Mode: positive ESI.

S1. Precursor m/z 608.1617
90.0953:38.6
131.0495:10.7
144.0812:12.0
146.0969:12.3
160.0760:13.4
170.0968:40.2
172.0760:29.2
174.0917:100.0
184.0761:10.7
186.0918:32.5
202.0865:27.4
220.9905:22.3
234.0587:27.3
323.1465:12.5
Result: Small ions: 146.0969 C10H12N+, 144.0812 C10H10N+. Eluted at 24.7 min.

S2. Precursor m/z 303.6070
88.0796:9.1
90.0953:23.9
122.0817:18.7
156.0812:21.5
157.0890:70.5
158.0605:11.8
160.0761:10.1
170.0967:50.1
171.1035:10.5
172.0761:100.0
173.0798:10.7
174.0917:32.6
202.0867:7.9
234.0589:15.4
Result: No annotation. Eluted at 24.7 min.

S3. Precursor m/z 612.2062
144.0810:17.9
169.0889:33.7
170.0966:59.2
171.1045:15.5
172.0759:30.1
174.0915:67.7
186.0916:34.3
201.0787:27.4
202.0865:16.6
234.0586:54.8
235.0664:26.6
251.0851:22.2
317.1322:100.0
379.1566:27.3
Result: Small ions: 144.0810 C10H10N+. Eluted at 24.7 min.

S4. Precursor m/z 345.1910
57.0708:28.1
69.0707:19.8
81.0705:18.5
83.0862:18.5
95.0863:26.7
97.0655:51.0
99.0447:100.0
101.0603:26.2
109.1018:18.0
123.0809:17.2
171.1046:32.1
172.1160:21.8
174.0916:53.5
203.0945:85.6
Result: Small ions: 123.0809 C8H11O+, 109.1018 C8H13+, 101.0603 C5H9O2+, 99.0447 C5H7O2+, 97.0655 C6H9O+, 95.0863 C7H11+, 83.0862 C6H11+, 81.0705 C6H9+, 69.0707 C5H9+, 57.0708 C4H9+. Eluted at 24.7 min.

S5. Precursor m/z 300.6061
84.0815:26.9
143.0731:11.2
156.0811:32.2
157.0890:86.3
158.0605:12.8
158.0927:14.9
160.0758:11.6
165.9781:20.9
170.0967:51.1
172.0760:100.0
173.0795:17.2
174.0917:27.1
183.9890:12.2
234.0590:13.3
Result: Small ions: 84.0815 C5H10N+. Commonly read as 84.0815 (lysine or pipecolate immonium), though other structures fit. Eluted at 24.7 min.

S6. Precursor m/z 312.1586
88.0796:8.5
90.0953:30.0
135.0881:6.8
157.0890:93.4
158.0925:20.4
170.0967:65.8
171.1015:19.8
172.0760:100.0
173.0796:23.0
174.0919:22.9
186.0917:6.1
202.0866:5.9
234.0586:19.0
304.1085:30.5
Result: Formula candidates: C19H22NO3+ (score 0.36, explains 46%). Eluted at 24.7 min.

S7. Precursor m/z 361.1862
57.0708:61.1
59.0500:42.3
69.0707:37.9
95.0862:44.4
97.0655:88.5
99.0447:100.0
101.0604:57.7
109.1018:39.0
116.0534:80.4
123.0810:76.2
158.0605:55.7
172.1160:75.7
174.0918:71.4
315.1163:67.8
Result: Best ion formula, uncertain: C17H29O8+. (p = 0.64). Eluted at 24.7 min.
Peak formulas, by exact mass: 57.0708 C4H9+; 59.0500 C3H7O+; 69.0707 C5H9+; 95.0862 C7H11+; 97.0655 C6H9O+; 99.0447 C5H7O2+; 101.0604 C5H9O2+; 109.1018 C8H13+; 123.0810 C8H11O+

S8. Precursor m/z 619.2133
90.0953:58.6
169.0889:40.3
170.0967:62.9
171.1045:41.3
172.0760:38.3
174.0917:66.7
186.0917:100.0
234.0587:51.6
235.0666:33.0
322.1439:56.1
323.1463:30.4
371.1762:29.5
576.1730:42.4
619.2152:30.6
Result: Unassigned. Eluted at 24.7 min.

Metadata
Source given for the study: environmental samples
Method: amino acid targeted analysis
Material: fracking fluid
Data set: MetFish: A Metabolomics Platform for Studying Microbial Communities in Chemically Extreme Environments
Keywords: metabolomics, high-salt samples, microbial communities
